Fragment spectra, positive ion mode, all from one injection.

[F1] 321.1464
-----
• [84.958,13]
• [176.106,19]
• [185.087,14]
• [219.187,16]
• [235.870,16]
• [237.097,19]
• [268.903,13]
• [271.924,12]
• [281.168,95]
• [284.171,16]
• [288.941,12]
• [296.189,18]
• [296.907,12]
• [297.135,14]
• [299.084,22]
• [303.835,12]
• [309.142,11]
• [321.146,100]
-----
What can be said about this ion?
Ion formula probably C19H22NaO3+. Another ion of the same compound would help confirm this. Much of the strong signal is not assigned to this ion. Observed at 435 s.

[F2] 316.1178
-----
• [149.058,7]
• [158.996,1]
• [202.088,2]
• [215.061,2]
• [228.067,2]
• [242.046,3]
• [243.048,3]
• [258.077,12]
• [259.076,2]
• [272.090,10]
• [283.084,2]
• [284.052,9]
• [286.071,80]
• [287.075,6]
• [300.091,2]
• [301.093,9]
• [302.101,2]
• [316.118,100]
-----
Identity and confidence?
Ion formula probably C17H18NO5+. This scan alone may not settle the call. Confidence 0.73. Observed at 361 s.
Peak formulas, by exact mass: 149.058 C9H9O2+ (C8H9NO3 lost) | 272.090 C15H14NO4+ (C2H4O lost) | 286.071 C15H12NO5+ (C2H6 lost) | 301.093 C16H15NO5+• | 316.118 precursor

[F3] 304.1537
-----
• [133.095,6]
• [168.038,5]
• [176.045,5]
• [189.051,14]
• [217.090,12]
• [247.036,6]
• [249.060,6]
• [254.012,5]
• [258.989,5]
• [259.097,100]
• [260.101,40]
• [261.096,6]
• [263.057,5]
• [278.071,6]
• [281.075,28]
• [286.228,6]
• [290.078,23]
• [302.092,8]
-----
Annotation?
Ion formula probably C17H22NO4+. Observed at 368 s.

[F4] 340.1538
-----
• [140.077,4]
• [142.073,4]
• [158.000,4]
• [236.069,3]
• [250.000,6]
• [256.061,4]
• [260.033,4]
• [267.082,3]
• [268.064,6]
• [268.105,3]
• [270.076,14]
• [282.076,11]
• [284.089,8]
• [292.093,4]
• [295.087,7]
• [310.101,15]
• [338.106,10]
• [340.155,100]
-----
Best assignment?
Ion C20H22NO4+, likely [M+H]+ of C20H21NO4; structure open. Observed at 432 s.

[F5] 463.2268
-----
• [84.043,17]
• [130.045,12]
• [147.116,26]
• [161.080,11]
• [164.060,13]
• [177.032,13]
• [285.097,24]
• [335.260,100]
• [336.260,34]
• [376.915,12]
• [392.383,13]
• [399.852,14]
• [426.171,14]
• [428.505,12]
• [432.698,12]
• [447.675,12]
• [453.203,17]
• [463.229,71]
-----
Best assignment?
Low-mass fragments fit 147.116 C11H15+, 84.043 C4H6NO+. Observed at 445 s.

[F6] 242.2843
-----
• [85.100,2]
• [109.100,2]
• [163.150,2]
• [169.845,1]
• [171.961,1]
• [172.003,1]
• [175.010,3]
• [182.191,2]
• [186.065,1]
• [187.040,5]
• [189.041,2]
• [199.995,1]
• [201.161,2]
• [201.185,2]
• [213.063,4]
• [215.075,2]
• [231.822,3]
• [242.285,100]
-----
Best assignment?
Ion formula probably C16H36N+. Observed at 439 s.

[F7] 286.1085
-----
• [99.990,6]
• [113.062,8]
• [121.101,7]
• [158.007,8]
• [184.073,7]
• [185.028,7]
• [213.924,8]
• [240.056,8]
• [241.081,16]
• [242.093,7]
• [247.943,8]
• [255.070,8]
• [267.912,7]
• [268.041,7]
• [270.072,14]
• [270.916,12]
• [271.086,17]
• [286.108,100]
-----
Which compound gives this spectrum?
Low-mass fragments fit 121.101 C9H13+. Observed at 377 s.

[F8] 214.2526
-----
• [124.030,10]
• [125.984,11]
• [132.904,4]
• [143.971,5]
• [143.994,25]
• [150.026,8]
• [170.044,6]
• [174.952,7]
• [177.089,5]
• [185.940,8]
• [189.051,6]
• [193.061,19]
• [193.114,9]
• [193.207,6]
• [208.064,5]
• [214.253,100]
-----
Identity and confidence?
Ion formula C14H32N+; adduct and structure open. Observed at 382 s.

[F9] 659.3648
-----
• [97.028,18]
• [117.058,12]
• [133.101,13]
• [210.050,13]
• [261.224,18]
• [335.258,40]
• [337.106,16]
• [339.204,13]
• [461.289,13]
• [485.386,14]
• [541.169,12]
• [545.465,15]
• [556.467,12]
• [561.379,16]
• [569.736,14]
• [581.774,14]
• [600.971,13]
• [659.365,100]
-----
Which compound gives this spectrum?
Ion formula probably C33H55O13+. This scan alone may not settle the call. Observed at 375 s.

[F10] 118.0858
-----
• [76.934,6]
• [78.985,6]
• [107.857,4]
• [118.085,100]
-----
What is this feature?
Ion formula probably C5H12NO2+. Observed at 422 s.

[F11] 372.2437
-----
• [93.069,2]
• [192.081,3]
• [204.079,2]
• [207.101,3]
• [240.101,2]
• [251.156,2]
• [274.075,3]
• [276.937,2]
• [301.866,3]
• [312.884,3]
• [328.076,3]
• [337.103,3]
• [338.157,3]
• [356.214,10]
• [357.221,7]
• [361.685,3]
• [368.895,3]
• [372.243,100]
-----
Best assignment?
Ion formula probably C25H30N3+. Observed at 376 s.

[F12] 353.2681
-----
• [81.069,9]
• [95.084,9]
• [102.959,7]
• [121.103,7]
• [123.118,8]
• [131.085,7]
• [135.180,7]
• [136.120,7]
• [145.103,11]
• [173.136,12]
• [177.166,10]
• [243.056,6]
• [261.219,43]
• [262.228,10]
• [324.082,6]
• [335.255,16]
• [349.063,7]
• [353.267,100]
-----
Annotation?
Ion formula C21H37O4+; adduct and structure open. Observed at 411 s.

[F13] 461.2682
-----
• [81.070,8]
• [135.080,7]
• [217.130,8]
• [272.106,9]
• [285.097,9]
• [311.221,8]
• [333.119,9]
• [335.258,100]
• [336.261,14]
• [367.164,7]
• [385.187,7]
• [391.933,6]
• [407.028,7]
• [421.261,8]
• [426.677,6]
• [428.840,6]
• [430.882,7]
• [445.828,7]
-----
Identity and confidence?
Ion C23H42O7P+, likely [M+H]+ of C23H41O7P; structure open. This scan alone may not settle the call. Confidence 0.71. Observed at 450 s.
Peak formulas, by exact mass: 81.070 C6H9+ | 135.080 C9H11O+ | 311.221 C18H31O4+ (C5H11O3P lost) | 335.258 C21H35O3+ (C2H7O4P lost)
Possible structures for C23H41O7P [M+H]+ (probability): CCC=CCC=CCC=CCCCCCCCC(=O)OCC(O)COP(=O)(O)OCC: 0.28 | CCCCCC=CCC=CCC=CCCCCC(=O)OCC(O)COP(=O)(O)OCC: 0.16 | other: 0.56

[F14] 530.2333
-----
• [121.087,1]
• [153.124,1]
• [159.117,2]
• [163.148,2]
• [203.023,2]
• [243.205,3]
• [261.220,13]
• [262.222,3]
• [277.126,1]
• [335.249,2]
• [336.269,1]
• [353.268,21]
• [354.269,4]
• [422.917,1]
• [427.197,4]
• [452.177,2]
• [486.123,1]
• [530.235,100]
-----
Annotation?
Low-mass fragments fit 163.148 C12H19+, 159.117 C12H15+. Observed at 420 s.

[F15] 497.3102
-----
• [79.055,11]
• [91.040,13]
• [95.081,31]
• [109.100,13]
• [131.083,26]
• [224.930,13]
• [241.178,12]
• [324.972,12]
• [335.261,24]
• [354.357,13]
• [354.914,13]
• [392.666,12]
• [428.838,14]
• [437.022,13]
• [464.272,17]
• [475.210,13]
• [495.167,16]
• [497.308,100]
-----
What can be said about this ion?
Ion formula C27H45O8+; adduct and structure open. This scan alone may not settle the call. Much of the strong signal is not assigned to this ion. Observed at 413 s.

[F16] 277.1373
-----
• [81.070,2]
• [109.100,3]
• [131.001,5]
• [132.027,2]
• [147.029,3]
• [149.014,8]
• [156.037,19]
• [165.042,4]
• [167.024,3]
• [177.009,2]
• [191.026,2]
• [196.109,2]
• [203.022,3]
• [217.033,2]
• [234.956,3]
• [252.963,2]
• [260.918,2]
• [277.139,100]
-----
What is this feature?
Low-mass fragments fit 81.070 C6H9+. Observed at 411 s.

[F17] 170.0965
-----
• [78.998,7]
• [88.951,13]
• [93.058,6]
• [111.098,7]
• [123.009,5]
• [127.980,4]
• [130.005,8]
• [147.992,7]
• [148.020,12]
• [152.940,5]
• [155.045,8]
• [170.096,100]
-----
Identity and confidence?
Ion formula probably C12H12N+. Observed at 371 s.

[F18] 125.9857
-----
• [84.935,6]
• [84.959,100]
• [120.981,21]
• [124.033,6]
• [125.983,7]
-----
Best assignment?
Reads as calcium adduct ion (CaC3H4NO2+). This scan alone may not settle the call. Confidence 0.85. Observed at 426 s.

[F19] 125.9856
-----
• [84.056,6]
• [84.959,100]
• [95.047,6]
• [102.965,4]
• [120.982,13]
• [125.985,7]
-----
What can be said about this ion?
Reads as calcium adduct ion (CaC3H4NO2+). This scan alone may not settle the call. Confidence 0.83. Observed at 386 s.

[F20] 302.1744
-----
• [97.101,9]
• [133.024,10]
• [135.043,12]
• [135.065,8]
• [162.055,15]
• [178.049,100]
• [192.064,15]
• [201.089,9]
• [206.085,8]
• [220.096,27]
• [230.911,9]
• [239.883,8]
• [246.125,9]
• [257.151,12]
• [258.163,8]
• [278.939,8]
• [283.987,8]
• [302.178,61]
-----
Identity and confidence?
Formula candidates: C18H24NO3+ (41% of fragment height). Top candidate: [M+H]+ of C18H23NO3. If C18H24NO3+: fragments: 220.096 C12H14NO3+, 192.064 C10H10NO3+, 178.049 C9H8NO3+, 162.055 C9H8NO2+, 97.101 C7H13+. Observed at 403 s.

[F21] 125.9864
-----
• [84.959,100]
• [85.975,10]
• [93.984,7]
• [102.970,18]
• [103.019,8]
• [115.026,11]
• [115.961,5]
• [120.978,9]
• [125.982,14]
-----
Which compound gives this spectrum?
Reads as calcium adduct ion (CaC3H4NO2+). Confidence 0.65. Observed at 351 s.

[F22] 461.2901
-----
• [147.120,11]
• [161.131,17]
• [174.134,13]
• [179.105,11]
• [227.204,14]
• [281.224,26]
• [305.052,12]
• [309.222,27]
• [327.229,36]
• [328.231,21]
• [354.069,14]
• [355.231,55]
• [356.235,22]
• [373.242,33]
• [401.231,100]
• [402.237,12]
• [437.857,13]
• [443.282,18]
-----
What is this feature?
Ion formula probably C27H41O6+. Observed at 435 s.

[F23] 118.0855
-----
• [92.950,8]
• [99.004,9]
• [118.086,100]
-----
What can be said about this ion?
Ion formula probably C5H12NO2+. This scan alone may not settle the call. Observed at 387 s.

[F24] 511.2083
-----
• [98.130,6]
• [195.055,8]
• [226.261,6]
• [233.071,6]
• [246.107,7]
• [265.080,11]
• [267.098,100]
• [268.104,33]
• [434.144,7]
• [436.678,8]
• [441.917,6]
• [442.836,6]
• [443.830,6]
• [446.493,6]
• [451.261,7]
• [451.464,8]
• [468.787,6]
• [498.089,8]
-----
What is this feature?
Ion formula probably C30H32NaO6+. Confidence 0.58. Observed at 380 s.
Peak formulas, by exact mass: 267.098 C15H16NaO3+

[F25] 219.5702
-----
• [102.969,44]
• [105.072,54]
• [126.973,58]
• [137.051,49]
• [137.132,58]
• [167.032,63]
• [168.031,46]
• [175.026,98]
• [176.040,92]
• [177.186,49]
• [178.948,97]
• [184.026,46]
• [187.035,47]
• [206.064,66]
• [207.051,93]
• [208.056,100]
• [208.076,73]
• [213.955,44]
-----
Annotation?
No annotation. Observed at 368 s.

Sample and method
Source: Citrus sinensis
Acquired on: maXis 4G
Preparation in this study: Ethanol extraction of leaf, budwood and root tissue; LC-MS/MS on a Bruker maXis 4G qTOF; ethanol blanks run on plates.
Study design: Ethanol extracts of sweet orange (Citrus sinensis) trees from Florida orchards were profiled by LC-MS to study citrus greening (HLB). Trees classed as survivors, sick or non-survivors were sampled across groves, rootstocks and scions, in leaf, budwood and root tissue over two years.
Extract: ethanol
Strain: Hamlin scion
Material: Leaf
Dataset: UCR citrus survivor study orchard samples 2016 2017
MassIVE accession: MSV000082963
